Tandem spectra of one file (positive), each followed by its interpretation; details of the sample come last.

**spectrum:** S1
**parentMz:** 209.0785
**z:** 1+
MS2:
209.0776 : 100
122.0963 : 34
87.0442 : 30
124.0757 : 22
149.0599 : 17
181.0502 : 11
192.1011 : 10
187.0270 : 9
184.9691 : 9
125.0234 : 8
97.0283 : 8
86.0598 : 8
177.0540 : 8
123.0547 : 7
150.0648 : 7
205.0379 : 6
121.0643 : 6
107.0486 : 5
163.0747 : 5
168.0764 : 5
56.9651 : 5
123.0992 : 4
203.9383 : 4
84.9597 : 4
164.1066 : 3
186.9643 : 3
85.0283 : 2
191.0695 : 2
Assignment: Ion formula probably C9H14NaO4+. Another ion of the same compound would help confirm this. RT 57 s.

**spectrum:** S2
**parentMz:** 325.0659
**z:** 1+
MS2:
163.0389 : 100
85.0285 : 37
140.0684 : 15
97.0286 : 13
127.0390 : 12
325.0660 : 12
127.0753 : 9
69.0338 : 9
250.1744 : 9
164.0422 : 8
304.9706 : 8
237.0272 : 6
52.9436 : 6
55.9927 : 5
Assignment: Possibly a dimer of the ion at 163.0389. Candidate ion formulas, none certain: C13H13N2O8+, score 0.75; C11H14N2NaO8+, score 0.09. The first would be C13H12N2O8 as [M+H]+. Under C13H13N2O8+: peaks explained: 163.0389 C9H7O3+, 127.0390 C6H7O3+, 97.0286 C5H5O2+, 85.0285 C4H5O2+, 69.0338 C4H5O+. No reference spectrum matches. RT 57 s.

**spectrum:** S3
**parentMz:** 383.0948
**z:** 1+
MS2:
383.0947 : 100 C15H20NaO10+ (precursor)
185.0420 : 25 C6H10NaO5+
221.0421 : 16 C9H10NaO5+
167.0702 : 11 C9H11O3+
139.0753 : 6 C8H11O2+
185.0803 : 5 C9H13O4+
143.0703 : 5 C7H11O3+
125.0598 : 3 C7H9O2+
161.0808 : 3 C7H13O4+
115.0753 : 2 C6H11O2+
69.0701 : 2 C5H9+
186.0453 : 2
222.0455 : 1
97.0645 : 1 C6H9O+
203.0912 : 1 C9H15O5+
121.0646 : 1 C8H9O+
168.0731 : 1
97.0283 : 1 C5H5O2+
140.0683 : 1
93.0699 : 1 C7H9+
140.0784 : 1
Assignment: Likely formula C15H20O10 ([M+Na]+, ion C15H20NaO10+). RT 59 s.

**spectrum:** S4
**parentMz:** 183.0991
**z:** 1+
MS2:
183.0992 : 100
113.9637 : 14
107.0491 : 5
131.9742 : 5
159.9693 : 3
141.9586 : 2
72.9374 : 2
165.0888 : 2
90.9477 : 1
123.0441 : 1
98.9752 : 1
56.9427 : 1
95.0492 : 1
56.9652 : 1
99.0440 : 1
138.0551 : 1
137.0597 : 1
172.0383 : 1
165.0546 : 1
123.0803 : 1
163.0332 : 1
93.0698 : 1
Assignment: Ion formula probably C6H11N6O+. A better scan would help confirm this. RT 61 s.

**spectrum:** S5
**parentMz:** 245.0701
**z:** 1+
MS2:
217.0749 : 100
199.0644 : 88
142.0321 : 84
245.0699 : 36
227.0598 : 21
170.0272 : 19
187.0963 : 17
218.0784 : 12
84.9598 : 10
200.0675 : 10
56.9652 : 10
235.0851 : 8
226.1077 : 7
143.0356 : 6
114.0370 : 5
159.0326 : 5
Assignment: Likely metal adduct ion. RT 61 s.

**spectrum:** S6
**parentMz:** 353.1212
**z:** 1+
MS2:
353.1210 : 100 C15H22NaO8+ (precursor)
185.0420 : 24 C6H10NaO5+
140.0681 : 2
191.0315 : 2 C8H8NaO4+
85.0283 : 2 C4H5O2+
183.0994 : 2 C8H16NaO3+
179.0338 : 2 C9H7O4+
186.0455 : 1
157.0856 : 1 C8H13O3+
224.9674 : 1
111.0444 : 1 C6H7O2+
50.0726 : 1
51.9747 : 1
Assignment: [M+Na]+ of C15H22O8; probably COc1cc(CCO)ccc1OC1OC(CO)C(O)C(O)C1O or a near isomer. Likely class: Organooxygen compounds. Another ion of the same compound would help confirm this. RT 61 s.

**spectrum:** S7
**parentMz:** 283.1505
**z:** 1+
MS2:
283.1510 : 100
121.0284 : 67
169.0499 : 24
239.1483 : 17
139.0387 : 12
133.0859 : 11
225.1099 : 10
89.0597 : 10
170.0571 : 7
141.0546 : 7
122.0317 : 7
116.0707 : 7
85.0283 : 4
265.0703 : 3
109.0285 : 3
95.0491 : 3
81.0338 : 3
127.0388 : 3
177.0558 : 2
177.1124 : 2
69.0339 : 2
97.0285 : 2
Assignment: Low-mass fragments fit 116.0707 C5H10NO2+, 89.0597 C4H9O2+, 85.0283 C4H5O2+. No confident formula. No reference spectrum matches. RT 64 s.

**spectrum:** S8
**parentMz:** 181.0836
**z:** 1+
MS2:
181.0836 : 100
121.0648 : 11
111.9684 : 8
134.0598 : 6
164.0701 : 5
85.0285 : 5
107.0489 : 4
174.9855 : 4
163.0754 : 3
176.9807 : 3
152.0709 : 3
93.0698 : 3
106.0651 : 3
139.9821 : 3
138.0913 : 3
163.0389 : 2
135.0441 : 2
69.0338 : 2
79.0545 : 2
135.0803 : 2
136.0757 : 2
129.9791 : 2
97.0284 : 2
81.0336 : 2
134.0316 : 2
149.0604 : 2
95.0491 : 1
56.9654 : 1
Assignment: Low-mass fragments fit 152.0709 C8H10NO2+, 106.0651 C7H8N+, 85.0285 C4H5O2+, 69.0338 C4H5O+. No confident formula. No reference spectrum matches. RT 65 s.

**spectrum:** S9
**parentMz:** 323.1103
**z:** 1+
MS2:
323.1097 : 100 C14H20NaO7+ (precursor)
85.0649 : 21 C5H9O+
127.0754 : 11 C7H11O2+
145.0860 : 8 C7H13O3+
81.0701 : 2 C6H9+
107.0491 : 1 C7H7O+
167.0698 : 1 C9H11O3+
85.0286 : 1 C4H5O2+
208.0596 : 1
162.0545 : 1
208.0792 : 1
150.8429 : 1
120.8849 : 1
97.0639 : 1
Assignment: Tentatively Salidroside, OCC1OC(OCCc2ccc(O)cc2)C(O)C(O)C1O or a related isomer (C14H20O7, [M+Na]+). Another ion of the same compound would help confirm this. RT 66 s.

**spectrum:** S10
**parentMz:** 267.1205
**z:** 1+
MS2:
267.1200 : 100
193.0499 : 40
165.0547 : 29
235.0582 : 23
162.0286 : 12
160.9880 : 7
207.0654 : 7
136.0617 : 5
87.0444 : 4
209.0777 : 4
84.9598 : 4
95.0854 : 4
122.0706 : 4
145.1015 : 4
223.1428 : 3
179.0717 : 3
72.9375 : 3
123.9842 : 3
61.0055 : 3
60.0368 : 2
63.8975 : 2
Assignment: Low-mass fragments fit 122.0706 C6H8N3+, 95.0854 C7H11+, 87.0444 C4H7O2+. No confident formula. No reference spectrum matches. RT 67 s.

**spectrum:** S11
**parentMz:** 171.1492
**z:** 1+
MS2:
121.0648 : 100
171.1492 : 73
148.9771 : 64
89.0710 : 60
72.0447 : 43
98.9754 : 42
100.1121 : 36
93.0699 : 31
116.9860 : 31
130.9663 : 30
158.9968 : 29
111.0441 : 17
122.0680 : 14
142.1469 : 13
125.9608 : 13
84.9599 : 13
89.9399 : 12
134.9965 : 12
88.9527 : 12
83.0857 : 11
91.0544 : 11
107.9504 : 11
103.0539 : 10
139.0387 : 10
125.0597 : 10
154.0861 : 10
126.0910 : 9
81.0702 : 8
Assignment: Ion formula probably C9H19N2O+. Some main peaks are unassigned, so the spectrum may be mixed. RT 67 s.

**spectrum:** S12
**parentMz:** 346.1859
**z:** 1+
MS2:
121.0649 : 100 C8H9O+
137.0598 : 42
225.0510 : 12
301.1235 : 8
299.0902 : 7
85.0285 : 7 C4H5O2+
183.0645 : 6 C9H11O4+
243.0122 : 6
166.9823 : 5
122.0687 : 5
257.2560 : 5
119.8415 : 4
Assignment: Tentatively Cc1cc(O)c(C(C)C)cc1OC1OC(CO)C(O)C(O)C1O or a related isomer (C16H24O7, [M+NH4]+). RT 68 s.
Ranked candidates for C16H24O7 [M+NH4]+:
Cc1cc(O)c(C(C)C)cc1OC1OC(CO)C(O)C(O)C1O, p=0.58
Rhododendrin, CC(CCc1ccc(O)cc1)OC1OC(CO)C(O)C(O)C1O, p=0.05
none of these, p=0.37

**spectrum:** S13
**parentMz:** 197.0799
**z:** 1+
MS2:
180.0654 : 100
152.0705 : 52
137.0598 : 49
178.0860 : 45
93.0700 : 39 C7H9+
174.9845 : 38
121.0646 : 36 C8H9O+
87.0442 : 34 C4H7O2+
85.0286 : 34 C4H5O2+
112.0392 : 31
69.0337 : 29 C4H5O+
179.0682 : 29
197.0791 : 27 C10H13O4+ (precursor)
109.0646 : 25 C7H9O+
151.0390 : 21 C8H7O3+
151.0759 : 18 C9H11O2+
95.0490 : 17 C6H7O+
107.0491 : 16 C7H7O+
95.0855 : 15 C7H11+
170.0808 : 15
91.0541 : 14 C7H7+
97.0282 : 12 C5H5O2+
123.0436 : 12 C7H7O2+
127.0388 : 11 C6H7O3+
137.0958 : 7
81.0335 : 7 C5H5O+
145.0491 : 7 C6H9O4+
133.0648 : 6 C9H9O+
Assignment: Ion formula probably C10H13O4+. RT 72 s.

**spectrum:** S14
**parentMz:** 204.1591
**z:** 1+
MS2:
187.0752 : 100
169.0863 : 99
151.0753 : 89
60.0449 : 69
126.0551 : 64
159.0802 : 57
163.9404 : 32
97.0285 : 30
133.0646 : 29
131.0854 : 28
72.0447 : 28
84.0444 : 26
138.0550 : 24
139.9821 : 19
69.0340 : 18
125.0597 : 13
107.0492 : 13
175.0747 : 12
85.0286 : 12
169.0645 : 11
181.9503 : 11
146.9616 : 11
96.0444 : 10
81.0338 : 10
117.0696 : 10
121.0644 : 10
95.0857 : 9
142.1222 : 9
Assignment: Ion formula probably C10H22NO3+. Some main peaks are unassigned, so the spectrum may be mixed. RT 76 s.

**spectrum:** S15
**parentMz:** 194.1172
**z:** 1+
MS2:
194.1174 : 100 C11H16NO2+ (precursor)
135.0439 : 52 C8H7O2+
58.0656 : 16 C3H8N+
133.0647 : 13 C9H9O+
161.0597 : 11
105.0700 : 10 C8H9+
177.0546 : 7
107.0490 : 5 C7H7O+
136.0474 : 5
176.0701 : 4
149.0594 : 3 C9H9O2+
170.9729 : 3
145.0281 : 3
141.9705 : 3
93.0698 : 3 C7H9+
177.0909 : 3 C11H13O2+
121.0648 : 3 C8H9O+
55.0183 : 2 C3H3O+
135.0804 : 2 C9H11O+
89.0597 : 2
131.0853 : 2 C10H11+
81.0335 : 2
Assignment: Likely formula C11H15NO2 ([M+H]+, ion C11H16NO2+). RT 76 s.
Ranked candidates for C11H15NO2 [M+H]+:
3,4-Methylenedioxy-N-methylamphetamine (MDMA), CNC(C)Cc1ccc2c(c1)OCO2, p=0.05
3-amino-7-propan-2-yl-2,3-dihydro-1-benzofuran-4-ol, CC(C)c1ccc(O)c2c1OCC2N, p=0.03
3-amino-5-propan-2-yl-2,3-dihydro-1-benzofuran-4-ol, CC(C)c1ccc2c(c1O)C(N)CO2, p=0.03
none of these, p=0.89

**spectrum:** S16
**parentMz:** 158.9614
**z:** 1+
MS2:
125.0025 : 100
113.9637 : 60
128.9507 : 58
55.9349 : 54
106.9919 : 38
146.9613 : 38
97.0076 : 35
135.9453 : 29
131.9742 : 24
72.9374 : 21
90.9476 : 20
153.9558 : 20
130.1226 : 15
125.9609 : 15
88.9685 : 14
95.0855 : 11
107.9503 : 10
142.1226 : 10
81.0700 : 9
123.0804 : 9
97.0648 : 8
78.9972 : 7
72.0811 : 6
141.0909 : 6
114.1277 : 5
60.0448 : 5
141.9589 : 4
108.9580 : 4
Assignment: Likely inorganic or metal-containing ion. RT 77 s.

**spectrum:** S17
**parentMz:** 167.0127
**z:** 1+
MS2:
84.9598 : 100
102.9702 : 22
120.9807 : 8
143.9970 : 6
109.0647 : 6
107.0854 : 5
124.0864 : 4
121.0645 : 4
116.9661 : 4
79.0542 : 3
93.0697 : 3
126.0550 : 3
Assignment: Likely inorganic or metal-containing ion. RT 77 s.

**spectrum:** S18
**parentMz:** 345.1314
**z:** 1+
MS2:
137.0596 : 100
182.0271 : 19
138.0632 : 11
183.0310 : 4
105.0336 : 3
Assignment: Likely formula C19H20O6 ([M+H]+, ion C19H21O6+). A better scan would help confirm this. RT 78 s.

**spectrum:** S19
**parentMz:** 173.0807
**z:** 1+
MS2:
137.0596 : 100
109.0648 : 74 C7H9O+
81.0700 : 49 C6H9+
127.0753 : 33 C7H11O2+
150.0142 : 30
148.9769 : 25
111.0441 : 24 C6H7O2+
155.0704 : 22 C8H11O3+
122.0193 : 18
107.0491 : 15 C7H7O+
130.9662 : 14
130.1227 : 14
173.0809 : 13 C8H13O4+ (precursor)
128.1433 : 12
85.0649 : 10 C5H9O+
93.0699 : 9 C7H9+
138.0630 : 9
97.0649 : 9 C6H9O+
100.1121 : 8
156.1383 : 7
95.0490 : 7 C6H7O+
132.0031 : 6
95.0856 : 6 C7H11+
85.0285 : 6 C4H5O2+
139.0753 : 6
99.0438 : 6 C5H7O2+
89.9400 : 6
155.1064 : 6
Assignment: Likely formula C8H12O4 ([M+H]+, ion C8H13O4+). RT 78 s.

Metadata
Source: Mus musculus
MS platform: Q Exactive
Study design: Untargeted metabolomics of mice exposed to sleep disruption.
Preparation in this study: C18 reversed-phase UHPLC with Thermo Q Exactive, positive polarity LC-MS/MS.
Strain: C57BL/6N
Treatment: sleep disruption (group not specified)
Method: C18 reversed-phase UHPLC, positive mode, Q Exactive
Project: ONR MouseStudy
